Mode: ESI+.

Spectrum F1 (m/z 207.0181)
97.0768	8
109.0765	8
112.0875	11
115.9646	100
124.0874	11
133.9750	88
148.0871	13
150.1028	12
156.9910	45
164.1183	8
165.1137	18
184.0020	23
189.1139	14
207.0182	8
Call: No formula scored well. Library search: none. Observed at 727 s.

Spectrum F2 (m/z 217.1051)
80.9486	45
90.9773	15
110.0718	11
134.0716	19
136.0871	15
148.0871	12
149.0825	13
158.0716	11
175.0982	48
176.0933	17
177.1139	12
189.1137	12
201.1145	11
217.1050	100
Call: Small ions: 148.0871 C8H10N3+, 136.0871 C7H10N3+, 134.0716 C7H8N3+, 110.0718 C5H8N3+. Possible markers: 110.0718 (histidine immonium). No formula scored well. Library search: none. Observed at 727 s.

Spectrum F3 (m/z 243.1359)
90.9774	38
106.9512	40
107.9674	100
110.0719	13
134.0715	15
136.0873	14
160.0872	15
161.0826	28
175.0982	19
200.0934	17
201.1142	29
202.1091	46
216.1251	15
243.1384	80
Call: Neutral losses: HCN to 216.1251. Small ions: 160.0872 C9H10N3+, 136.0873 C7H10N3+, 134.0715 C7H8N3+, 110.0719 C5H8N3+. No formula scored well. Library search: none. Observed at 728 s.

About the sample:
Organism or sample type: Mus musculus
Instrument: Q Exactive Plus
This injection: treatment: imidacloprid; strain: Neuro-2a; material: cells
Title: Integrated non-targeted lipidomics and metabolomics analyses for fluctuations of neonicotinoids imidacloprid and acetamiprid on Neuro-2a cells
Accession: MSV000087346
